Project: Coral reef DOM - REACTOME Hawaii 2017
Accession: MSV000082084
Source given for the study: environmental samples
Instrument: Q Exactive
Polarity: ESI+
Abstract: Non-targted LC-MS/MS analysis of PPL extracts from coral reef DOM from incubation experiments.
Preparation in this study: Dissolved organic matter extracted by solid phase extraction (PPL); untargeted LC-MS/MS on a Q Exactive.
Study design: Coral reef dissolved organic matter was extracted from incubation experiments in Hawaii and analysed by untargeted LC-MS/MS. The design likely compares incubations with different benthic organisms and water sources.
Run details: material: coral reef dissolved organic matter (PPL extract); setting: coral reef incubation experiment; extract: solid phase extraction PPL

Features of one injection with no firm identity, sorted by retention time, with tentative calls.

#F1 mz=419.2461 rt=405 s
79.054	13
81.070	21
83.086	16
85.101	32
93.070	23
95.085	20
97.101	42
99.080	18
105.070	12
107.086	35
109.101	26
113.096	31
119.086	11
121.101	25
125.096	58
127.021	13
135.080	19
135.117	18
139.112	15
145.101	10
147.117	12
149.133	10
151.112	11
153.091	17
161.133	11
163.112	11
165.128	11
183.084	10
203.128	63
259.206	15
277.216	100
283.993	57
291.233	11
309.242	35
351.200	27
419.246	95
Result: Low-mass fragments fit 165.128 C11H17O+, 163.112 C11H15O+, 161.133 C12H17+, 149.133 C11H17+, 147.117 C11H15+, 145.101 C11H13+, 139.112 C9H15O+, 135.117 C10H15+, 135.080 C9H11O+, 125.096 C8H13O+, 121.101 C9H13+, 119.086 C9H11+, 113.096 C7H13O+, 109.101 C8H13+, 107.086 C8H11+, 105.070 C8H9+, 99.080 C6H11O+, 97.101 C7H13+, 95.085 C7H11+, 93.070 C7H9+, 85.101 C6H13+, 83.086 C6H11+, 81.070 C6H9+, 79.054 C6H7+.

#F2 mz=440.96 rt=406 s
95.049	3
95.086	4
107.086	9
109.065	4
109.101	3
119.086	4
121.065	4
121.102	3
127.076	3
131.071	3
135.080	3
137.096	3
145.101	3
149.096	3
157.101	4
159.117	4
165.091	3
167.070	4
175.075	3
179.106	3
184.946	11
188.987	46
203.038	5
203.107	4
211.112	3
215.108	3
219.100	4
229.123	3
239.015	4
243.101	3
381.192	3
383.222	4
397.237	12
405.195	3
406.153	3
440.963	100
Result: Low-mass fragments fit 159.117 C12H15+, 157.101 C12H13+, 145.101 C11H13+, 135.080 C9H11O+, 127.076 C7H11O2+, 121.102 C9H13+, 121.065 C8H9O+, 119.086 C9H11+, 109.101 C8H13+, 109.065 C7H9O+, 107.086 C8H11+, 95.086 C7H11+, 95.049 C6H7O+.

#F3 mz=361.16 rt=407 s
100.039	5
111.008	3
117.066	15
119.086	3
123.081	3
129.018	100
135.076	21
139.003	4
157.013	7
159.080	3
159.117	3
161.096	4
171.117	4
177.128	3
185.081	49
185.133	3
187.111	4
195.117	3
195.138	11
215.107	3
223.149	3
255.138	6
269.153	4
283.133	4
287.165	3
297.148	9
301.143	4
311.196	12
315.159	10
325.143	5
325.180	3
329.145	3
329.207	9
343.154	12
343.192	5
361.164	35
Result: Low-mass fragments fit 117.066 C4H9N2O2+, 100.039 C4H6NO2+.

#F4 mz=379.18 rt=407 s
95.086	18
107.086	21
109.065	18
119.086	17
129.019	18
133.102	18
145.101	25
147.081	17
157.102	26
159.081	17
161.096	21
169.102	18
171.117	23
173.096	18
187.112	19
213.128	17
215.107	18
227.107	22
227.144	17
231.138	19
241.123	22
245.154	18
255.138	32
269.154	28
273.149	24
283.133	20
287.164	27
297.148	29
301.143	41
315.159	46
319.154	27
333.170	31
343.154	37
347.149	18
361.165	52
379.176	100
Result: Likely calcium adduct ion: CaC16H34NO4Cl+.

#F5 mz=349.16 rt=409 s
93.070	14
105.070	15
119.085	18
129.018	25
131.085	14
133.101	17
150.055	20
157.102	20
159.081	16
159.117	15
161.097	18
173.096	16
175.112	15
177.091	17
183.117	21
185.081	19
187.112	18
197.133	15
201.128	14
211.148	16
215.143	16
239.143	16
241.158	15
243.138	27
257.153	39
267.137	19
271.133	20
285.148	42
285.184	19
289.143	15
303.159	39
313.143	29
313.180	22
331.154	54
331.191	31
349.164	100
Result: Likely calcium adduct ion: CaC14H31NO4S+.

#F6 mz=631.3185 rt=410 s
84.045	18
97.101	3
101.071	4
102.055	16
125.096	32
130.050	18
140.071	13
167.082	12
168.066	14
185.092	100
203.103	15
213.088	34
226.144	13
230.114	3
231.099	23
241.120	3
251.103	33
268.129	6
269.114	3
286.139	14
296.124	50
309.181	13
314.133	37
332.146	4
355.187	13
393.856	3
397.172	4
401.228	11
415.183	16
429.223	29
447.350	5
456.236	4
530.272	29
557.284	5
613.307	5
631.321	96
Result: Low-mass fragments fit 168.066 C8H10NO3+, 140.071 C7H10NO2+, 130.050 C5H8NO3+, 125.096 C8H13O+, 102.055 C4H8NO2+, 84.045 C4H6NO+. Often a marker: 84.045 (glutamate or glutamine fragment); isomers are possible.

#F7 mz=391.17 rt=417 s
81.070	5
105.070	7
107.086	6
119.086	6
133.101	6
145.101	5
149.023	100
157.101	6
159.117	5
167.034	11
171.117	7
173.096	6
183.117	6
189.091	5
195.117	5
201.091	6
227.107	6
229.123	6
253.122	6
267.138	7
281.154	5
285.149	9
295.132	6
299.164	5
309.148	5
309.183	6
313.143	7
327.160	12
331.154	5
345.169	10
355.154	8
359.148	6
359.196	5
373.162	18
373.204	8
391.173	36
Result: Likely calcium adduct ion: CaC16H33NO5S+.

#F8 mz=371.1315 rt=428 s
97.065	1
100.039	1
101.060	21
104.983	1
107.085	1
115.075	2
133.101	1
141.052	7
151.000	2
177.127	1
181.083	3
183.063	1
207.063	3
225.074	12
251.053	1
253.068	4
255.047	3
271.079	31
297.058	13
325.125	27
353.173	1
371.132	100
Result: Low-mass fragments fit 101.060 C5H9O2+.

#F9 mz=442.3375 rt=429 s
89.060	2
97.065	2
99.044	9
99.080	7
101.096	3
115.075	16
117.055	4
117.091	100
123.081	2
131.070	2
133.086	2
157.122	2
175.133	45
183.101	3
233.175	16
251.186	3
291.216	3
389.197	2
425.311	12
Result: Low-mass fragments fit 117.091 C6H13O2+, 115.075 C6H11O2+, 99.044 C5H7O2+.

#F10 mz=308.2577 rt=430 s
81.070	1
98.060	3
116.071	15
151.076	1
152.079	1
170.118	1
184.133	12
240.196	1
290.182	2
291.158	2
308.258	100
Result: Low-mass fragments fit 116.071 C5H10NO2+, 98.060 C5H8NO+.

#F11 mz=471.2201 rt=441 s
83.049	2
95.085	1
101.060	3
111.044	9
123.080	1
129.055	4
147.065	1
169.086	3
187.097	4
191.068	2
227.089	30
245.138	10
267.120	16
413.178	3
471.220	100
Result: Low-mass fragments fit 129.055 C6H9O3+, 111.044 C6H7O2+, 101.060 C5H9O2+, 83.049 C5H7O+.

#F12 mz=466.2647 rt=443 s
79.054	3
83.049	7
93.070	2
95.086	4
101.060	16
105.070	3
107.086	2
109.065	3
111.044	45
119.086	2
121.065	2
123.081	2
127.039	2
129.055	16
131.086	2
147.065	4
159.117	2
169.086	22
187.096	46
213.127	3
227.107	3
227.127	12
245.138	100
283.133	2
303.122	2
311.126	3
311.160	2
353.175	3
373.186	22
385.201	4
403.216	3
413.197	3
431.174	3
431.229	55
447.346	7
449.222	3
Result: Low-mass fragments fit 129.055 C6H9O3+, 111.044 C6H7O2+, 101.060 C5H9O2+, 83.049 C5H7O+.

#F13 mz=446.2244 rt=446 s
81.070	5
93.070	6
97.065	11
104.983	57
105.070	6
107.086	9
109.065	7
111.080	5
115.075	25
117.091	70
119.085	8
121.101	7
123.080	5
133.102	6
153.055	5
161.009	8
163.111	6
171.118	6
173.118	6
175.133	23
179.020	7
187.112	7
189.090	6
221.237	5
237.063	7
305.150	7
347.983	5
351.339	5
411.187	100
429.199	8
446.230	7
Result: Low-mass fragments fit 173.118 C9H17O3+, 133.102 C10H13+, 121.101 C9H13+, 119.085 C9H11+, 117.091 C6H13O2+, 109.065 C7H9O+, 107.086 C8H11+, 105.070 C8H9+, 97.065 C6H9O+, 93.070 C7H9+, 81.070 C6H9+.

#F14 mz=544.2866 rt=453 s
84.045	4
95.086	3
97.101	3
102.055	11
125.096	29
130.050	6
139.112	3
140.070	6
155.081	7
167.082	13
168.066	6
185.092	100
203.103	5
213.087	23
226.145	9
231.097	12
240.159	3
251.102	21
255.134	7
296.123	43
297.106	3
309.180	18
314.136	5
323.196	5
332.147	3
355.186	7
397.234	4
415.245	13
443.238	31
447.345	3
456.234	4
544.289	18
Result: Low-mass fragments fit 168.066 C8H10NO3+, 167.082 C8H11N2O2+, 130.050 C5H8NO3+, 125.096 C8H13O+, 102.055 C4H8NO2+.

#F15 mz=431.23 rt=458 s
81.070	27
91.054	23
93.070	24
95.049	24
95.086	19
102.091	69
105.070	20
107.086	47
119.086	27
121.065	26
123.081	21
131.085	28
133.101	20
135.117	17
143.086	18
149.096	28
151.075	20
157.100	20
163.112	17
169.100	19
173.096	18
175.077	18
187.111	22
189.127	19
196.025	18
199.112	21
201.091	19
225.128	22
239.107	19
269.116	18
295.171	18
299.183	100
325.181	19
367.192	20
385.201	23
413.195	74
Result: Low-mass fragments fit 169.100 C13H13+, 163.112 C11H15O+, 157.100 C12H13+, 149.096 C10H13O+, 143.086 C11H11+, 135.117 C10H15+, 133.101 C10H13+, 131.085 C10H11+, 123.081 C8H11O+, 121.065 C8H9O+, 119.086 C9H11+, 107.086 C8H11+, 105.070 C8H9+, 102.091 C5H12NO+, 95.086 C7H11+, 93.070 C7H9+, 91.054 C7H7+, 81.070 C6H9+. Often a marker: 91.054 (benzyl or tropylium); isomers are possible.
